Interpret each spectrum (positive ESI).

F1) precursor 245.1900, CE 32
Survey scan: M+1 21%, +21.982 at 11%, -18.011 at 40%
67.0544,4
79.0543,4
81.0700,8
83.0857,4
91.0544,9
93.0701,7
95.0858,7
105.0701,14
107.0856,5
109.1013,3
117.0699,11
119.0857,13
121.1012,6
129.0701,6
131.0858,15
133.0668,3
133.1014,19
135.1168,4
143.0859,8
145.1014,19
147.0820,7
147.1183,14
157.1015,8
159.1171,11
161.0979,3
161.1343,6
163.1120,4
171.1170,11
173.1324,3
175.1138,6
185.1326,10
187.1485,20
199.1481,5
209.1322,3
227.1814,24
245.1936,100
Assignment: Mass differences fit C2H6O to 199.1481. Low-mass fragments fit 173.1324 C13H17+, 171.1170 C13H15+, 163.1120 C11H15O+, 159.1171 C12H15+, 157.1015 C12H13+, 145.1014 C11H13+, 143.0859 C11H11+, 135.1168 C10H15+, 133.1014 C10H13+, 131.0858 C10H11+, 129.0701 C10H9+, 121.1012 C9H13+, 119.0857 C9H11+, 117.0699 C9H9+, 109.1013 C8H13+, 107.0856 C8H11+, 105.0701 C8H9+, 95.0858 C7H11+, 93.0701 C7H9+, 91.0544 C7H7+, 83.0857 C6H11+, 81.0700 C6H9+, 79.0543 C6H7+, 67.0544 C5H7+. Possible markers: 91.0544 (benzyl or tropylium). No formula scored well. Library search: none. Eluted at 9.9 min.

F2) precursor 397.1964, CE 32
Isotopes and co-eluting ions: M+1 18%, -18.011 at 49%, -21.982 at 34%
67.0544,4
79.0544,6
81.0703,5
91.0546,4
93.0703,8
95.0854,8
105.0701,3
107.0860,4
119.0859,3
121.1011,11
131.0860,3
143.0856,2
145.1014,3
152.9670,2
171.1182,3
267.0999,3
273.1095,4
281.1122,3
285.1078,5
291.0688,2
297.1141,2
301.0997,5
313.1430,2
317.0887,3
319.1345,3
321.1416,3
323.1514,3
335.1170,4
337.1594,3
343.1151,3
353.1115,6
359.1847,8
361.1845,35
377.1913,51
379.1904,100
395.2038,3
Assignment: Mass differences fit HF to 377.1913. Low-mass fragments fit 121.1011 C9H13+, 95.0854 C7H11+, 93.0703 C7H9+, 79.0544 C6H7+. No formula scored well. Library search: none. Eluted at 9.9 min.

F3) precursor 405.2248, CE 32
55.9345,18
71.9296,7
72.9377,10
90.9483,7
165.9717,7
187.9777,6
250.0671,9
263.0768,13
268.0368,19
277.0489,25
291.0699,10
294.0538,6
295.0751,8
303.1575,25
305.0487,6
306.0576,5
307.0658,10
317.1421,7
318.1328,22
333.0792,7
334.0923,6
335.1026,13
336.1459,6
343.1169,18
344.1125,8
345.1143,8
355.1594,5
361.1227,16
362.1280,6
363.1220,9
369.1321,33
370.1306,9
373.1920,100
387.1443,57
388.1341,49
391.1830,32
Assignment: Best ion formula, uncertain: C21H34NaO6+. A better scan would help confirm this. Some main peaks are unassigned, so the spectrum may be mixed. The spectrum may be mixed. Eluted at 9.9 min.

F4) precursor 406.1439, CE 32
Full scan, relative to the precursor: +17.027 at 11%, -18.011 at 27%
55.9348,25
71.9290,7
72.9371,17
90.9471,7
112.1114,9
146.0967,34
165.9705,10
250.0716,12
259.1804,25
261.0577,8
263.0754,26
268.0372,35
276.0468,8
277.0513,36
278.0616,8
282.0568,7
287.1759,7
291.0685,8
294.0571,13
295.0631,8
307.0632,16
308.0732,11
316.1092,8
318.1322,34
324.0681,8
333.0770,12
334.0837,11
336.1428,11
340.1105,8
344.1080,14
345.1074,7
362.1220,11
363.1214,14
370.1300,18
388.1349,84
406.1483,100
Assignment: Probably not a sample metabolite as such: iron adduct ion, FeC17H33NO4Cl+. A better scan would help confirm this. Eluted at 9.9 min.

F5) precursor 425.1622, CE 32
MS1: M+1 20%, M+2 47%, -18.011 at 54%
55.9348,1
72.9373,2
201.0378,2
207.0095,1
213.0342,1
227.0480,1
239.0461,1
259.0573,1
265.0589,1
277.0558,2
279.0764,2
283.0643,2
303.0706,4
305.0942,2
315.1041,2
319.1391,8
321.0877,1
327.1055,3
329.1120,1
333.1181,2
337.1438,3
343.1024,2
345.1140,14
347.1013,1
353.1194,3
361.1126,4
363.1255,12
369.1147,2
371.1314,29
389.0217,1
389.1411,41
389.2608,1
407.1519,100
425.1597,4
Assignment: Mass differences fit H2O to 407.1519, 2 H2O to 389.1411, 3 H2O to 371.1314. No formula scored well. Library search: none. Eluted at 10.0 min.

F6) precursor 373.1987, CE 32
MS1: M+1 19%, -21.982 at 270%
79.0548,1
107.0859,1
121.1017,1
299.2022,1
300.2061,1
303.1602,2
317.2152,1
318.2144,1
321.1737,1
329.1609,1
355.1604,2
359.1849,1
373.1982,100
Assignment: Best ion formula, uncertain: C20H30NaO5+. Eluted at 10.0 min.

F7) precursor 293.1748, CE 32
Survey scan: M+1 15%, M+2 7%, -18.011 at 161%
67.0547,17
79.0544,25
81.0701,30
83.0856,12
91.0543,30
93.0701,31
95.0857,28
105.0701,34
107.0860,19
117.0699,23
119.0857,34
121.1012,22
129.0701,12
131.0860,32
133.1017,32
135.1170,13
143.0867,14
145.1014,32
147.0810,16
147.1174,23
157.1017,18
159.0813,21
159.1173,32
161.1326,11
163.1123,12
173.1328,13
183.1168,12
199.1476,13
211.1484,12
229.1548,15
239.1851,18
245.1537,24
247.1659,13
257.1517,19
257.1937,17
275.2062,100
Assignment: Ion formula C17H25O4+; adduct and structure open. Eluted at 10.0 min.
Peaks:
- m/z 67.0547 C5H7+
- m/z 79.0544 C6H7+
- m/z 81.0701 C6H9+
- m/z 83.0856 C6H11+
- m/z 91.0543 C7H7+
- m/z 93.0701 C7H9+
- m/z 95.0857 C7H11+
- m/z 105.0701 C8H9+
- m/z 107.0860 C8H11+
- m/z 117.0699 C9H9+
- m/z 119.0857 C9H11+
- m/z 121.1012 C9H13+
- m/z 129.0701 C10H9+
- m/z 131.0860 C10H11+
- m/z 133.1017 C10H13+
- m/z 135.1170 C10H15+
- m/z 145.1014 C11H13+
- m/z 147.0810 C10H11O+
- m/z 147.1174 C11H15+
- m/z 157.1017 C12H13+
- m/z 159.0813 C11H11O+
- m/z 159.1173 C12H15+
- m/z 161.1326 C12H17+
- m/z 163.1123 C11H15O+
- m/z 173.1328 C13H17+
- m/z 183.1168 C14H15+
- m/z 199.1476 C15H19+ loss of C2H6O4
- m/z 211.1484 C16H19+ loss of CH6O4
- m/z 245.1537 C16H21O2+ loss of CH4O2

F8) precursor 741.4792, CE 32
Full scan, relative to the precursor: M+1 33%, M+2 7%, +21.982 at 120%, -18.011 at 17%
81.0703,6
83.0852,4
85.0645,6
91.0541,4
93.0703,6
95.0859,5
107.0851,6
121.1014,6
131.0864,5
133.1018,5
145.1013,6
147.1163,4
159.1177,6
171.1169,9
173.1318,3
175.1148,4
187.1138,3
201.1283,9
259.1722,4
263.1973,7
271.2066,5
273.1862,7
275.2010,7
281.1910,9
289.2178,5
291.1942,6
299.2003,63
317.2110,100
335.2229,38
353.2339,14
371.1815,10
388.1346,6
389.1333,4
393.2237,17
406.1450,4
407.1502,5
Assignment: Best ion formula, uncertain: C40H69O12+. Eluted at 10.0 min.
Possible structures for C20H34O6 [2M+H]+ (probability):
- 0.12 19R-Hydroxy-PGE1, CC(O)CCCC(O)C=CC1C(O)CC(=O)C1CCCCCCC(=O)O
- 0.88 not listed
Peaks:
- m/z 81.0703 C6H9+
- m/z 83.0852 C6H11+
- m/z 85.0645 C5H9O+
- m/z 93.0703 C7H9+
- m/z 95.0859 C7H11+
- m/z 107.0851 C8H11+
- m/z 121.1014 C9H13+
- m/z 131.0864 C10H11+
- m/z 133.1018 C10H13+
- m/z 145.1013 C11H13+
- m/z 147.1163 C11H15+
- m/z 159.1177 C12H15+
- m/z 171.1169 C13H15+
- m/z 201.1283 C14H17O+
- m/z 271.2066 C19H27O+
- m/z 275.2010 C18H27O2+
- m/z 281.1910 C20H25O+
- m/z 299.2003 C20H27O2+
- m/z 317.2110 C20H29O3+
- m/z 335.2229 C20H31O4+
- m/z 407.1502 C24H23O6+

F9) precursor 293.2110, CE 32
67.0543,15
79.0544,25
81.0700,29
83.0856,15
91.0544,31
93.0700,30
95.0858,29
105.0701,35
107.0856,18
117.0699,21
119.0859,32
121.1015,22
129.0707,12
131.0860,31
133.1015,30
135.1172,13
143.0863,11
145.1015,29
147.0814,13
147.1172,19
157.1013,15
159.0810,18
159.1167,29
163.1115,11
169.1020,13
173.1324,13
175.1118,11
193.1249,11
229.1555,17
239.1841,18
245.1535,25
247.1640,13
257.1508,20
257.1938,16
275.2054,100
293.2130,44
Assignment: Likely formula C18H28O3 ([M+H]+, ion C18H29O3+). Class: Fatty Acyls. The spectrum may be mixed. Eluted at 10.0 min.
Peaks:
- m/z 67.0543 C5H7+
- m/z 79.0544 C6H7+
- m/z 81.0700 C6H9+
- m/z 83.0856 C6H11+
- m/z 91.0544 C7H7+
- m/z 93.0700 C7H9+
- m/z 95.0858 C7H11+
- m/z 105.0701 C8H9+
- m/z 107.0856 C8H11+
- m/z 117.0699 C9H9+
- m/z 119.0859 C9H11+
- m/z 121.1015 C9H13+
- m/z 129.0707 C10H9+
- m/z 131.0860 C10H11+
- m/z 133.1015 C10H13+
- m/z 135.1172 C10H15+
- m/z 143.0863 C11H11+
- m/z 145.1015 C11H13+
- m/z 147.0814 C10H11O+
- m/z 147.1172 C11H15+
- m/z 157.1013 C12H13+
- m/z 159.0810 C11H11O+
- m/z 159.1167 C12H15+
- m/z 163.1115 C11H15O+
- m/z 173.1324 C13H17+
- m/z 175.1118 C12H15O+
- m/z 245.1535 C16H21O2+ loss of C2H8O
- m/z 293.2130 precursor

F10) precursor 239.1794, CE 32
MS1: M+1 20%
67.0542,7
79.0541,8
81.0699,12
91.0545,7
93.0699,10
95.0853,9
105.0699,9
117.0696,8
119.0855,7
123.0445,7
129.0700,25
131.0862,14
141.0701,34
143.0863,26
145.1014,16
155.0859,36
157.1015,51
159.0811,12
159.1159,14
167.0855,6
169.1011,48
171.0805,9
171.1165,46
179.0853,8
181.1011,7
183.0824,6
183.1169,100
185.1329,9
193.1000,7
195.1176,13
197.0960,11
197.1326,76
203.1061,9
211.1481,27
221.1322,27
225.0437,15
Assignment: Mass differences fit C2H4 to 211.1481, C3H6 to 197.1326, C4H8 to 183.1169, C5H8 to 171.1165. Tentative formulas, best first: C18H23+ 0.88. Under C18H23+: assigned ions: 211.1481 C16H19+, 197.1326 C15H17+, 195.1176 C15H15+, 185.1329 C14H17+, 183.1169 C14H15+, 181.1011 C14H13+, 171.1165 C13H15+, 169.1011 C13H13+, 167.0855 C13H11+, 157.1015 C12H13+, 155.0859 C12H11+, 145.1014 C11H13+, 143.0863 C11H11+, 141.0701 C11H9+, 131.0862 C10H11+, 129.0700 C10H9+, 119.0855 C9H11+, 117.0696 C9H9+, 105.0699 C8H9+, 95.0853 C7H11+, 93.0699 C7H9+, 91.0545 C7H7+, 81.0699 C6H9+, 79.0541 C6H7+, 67.0542 C5H7+. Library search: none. Eluted at 10.0 min.

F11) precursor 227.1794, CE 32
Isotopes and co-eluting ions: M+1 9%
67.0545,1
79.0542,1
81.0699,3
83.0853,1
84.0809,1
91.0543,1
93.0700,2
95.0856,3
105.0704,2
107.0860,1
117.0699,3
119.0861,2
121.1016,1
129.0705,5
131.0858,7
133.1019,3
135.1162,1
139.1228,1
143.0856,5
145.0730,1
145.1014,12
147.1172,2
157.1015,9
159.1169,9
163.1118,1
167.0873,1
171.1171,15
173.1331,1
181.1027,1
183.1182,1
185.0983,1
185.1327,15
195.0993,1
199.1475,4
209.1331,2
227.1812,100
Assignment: Mass differences fit C2H4 to 199.1475, C3H6 to 185.1327, C4H8 to 171.1171, C5H8 to 159.1169. Tentative formulas, best first: C17H23+ 0.86. Under C17H23+: main product ions: 199.1475 C15H19+, 185.1327 C14H17+, 173.1331 C13H17+, 171.1171 C13H15+, 159.1169 C12H15+, 157.1015 C12H13+, 147.1172 C11H15+, 145.1014 C11H13+, 143.0856 C11H11+, 135.1162 C10H15+, 133.1019 C10H13+, 131.0858 C10H11+, 129.0705 C10H9+, 121.1016 C9H13+, 119.0861 C9H11+, 117.0699 C9H9+, 107.0860 C8H11+, 105.0704 C8H9+, 95.0856 C7H11+, 93.0700 C7H9+, 91.0543 C7H7+, 83.0853 C6H11+, 81.0699 C6H9+, 79.0542 C6H7+, 67.0545 C5H7+. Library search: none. Eluted at 10.0 min.

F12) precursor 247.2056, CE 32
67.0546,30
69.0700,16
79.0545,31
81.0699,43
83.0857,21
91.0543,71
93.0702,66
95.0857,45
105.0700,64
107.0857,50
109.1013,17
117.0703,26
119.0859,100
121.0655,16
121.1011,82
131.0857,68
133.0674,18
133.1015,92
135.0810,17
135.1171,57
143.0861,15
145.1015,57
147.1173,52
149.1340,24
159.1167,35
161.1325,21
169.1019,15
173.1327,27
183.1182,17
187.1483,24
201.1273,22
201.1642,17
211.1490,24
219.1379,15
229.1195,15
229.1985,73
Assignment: Ion formula C17H27O+; adduct and structure open. The spectrum may be mixed. Eluted at 10.0 min.
Peaks:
- m/z 67.0546 C5H7+
- m/z 69.0700 C5H9+
- m/z 79.0545 C6H7+
- m/z 81.0699 C6H9+
- m/z 83.0857 C6H11+
- m/z 91.0543 C7H7+
- m/z 93.0702 C7H9+
- m/z 95.0857 C7H11+
- m/z 105.0700 C8H9+
- m/z 107.0857 C8H11+
- m/z 109.1013 C8H13+
- m/z 117.0703 C9H9+
- m/z 119.0859 C9H11+
- m/z 121.0655 C8H9O+
- m/z 121.1011 C9H13+
- m/z 131.0857 C10H11+
- m/z 133.1015 C10H13+
- m/z 135.0810 C9H11O+
- m/z 135.1171 C10H15+
- m/z 145.1015 C11H13+
- m/z 147.1173 C11H15+
- m/z 159.1167 C12H15+ loss of C5H12O
- m/z 161.1325 C12H17+ loss of C5H10O
- m/z 173.1327 C13H17+ loss of C4H10O
- m/z 187.1483 C14H19+ loss of C3H8O
- m/z 201.1642 C15H21+ loss of C2H6O

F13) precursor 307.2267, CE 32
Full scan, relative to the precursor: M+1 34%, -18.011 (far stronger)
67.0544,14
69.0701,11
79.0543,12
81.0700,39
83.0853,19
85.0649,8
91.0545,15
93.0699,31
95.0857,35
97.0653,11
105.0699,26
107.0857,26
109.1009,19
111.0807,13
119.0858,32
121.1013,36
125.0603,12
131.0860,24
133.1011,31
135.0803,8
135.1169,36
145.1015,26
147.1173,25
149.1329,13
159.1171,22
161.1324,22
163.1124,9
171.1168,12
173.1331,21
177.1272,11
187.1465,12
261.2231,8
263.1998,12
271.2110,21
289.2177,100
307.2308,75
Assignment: Low-mass fragments fit 173.1331 C13H17+, 163.1124 C11H15O+, 161.1324 C12H17+, 159.1171 C12H15+, 149.1329 C11H17+, 147.1173 C11H15+, 145.1015 C11H13+, 135.1169 C10H15+, 135.0803 C9H11O+, 133.1011 C10H13+, 131.0860 C10H11+, 125.0603 C7H9O2+, 121.1013 C9H13+, 119.0858 C9H11+, 111.0807 C7H11O+, 109.1009 C8H13+, 107.0857 C8H11+, 105.0699 C8H9+, 97.0653 C6H9O+, 95.0857 C7H11+, 93.0699 C7H9+, 91.0545 C7H7+, 85.0649 C5H9O+, 83.0853 C6H11+, 81.0700 C6H9+, 79.0543 C6H7+, 69.0701 C5H9+, 67.0544 C5H7+. Possible markers: 91.0545 (benzyl or tropylium). No formula scored well. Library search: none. Eluted at 10.0 min.

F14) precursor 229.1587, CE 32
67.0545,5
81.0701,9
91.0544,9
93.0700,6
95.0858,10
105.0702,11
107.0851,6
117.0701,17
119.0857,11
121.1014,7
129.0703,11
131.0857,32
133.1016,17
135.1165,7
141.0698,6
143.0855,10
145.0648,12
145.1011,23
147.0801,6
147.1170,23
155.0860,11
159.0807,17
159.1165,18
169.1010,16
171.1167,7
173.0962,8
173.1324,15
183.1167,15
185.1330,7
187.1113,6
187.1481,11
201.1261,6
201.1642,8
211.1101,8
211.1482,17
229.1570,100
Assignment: Mass differences fit H2O to 211.1482, C2H2O to 187.1481, C2H6O to 183.1167. Low-mass fragments fit 173.1324 C13H17+, 171.1167 C13H15+, 169.1010 C13H13+, 159.1165 C12H15+, 155.0860 C12H11+, 147.1170 C11H15+, 147.0801 C10H11O+, 145.1011 C11H13+, 143.0855 C11H11+, 141.0698 C11H9+, 135.1165 C10H15+, 133.1016 C10H13+, 131.0857 C10H11+, 129.0703 C10H9+, 121.1014 C9H13+, 119.0857 C9H11+, 117.0701 C9H9+, 107.0851 C8H11+, 105.0702 C8H9+, 95.0858 C7H11+, 93.0700 C7H9+, 91.0544 C7H7+, 81.0701 C6H9+, 67.0545 C5H7+. Possible markers: 91.0544 (benzyl or tropylium). No formula scored well. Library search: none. The spectrum may be mixed. Eluted at 10.0 min.

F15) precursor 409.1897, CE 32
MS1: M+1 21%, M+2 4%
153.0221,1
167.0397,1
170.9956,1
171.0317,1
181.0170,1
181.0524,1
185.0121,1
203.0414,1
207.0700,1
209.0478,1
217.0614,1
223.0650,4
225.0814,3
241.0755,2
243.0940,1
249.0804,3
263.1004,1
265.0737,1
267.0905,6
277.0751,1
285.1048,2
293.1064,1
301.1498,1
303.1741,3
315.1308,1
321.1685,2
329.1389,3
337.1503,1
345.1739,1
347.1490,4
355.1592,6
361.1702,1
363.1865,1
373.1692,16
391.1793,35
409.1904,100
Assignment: Reads as metal adduct ion. Eluted at 10.0 min.

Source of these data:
MS platform: Thermo Q Exactive HF-X Orbitrap
Sample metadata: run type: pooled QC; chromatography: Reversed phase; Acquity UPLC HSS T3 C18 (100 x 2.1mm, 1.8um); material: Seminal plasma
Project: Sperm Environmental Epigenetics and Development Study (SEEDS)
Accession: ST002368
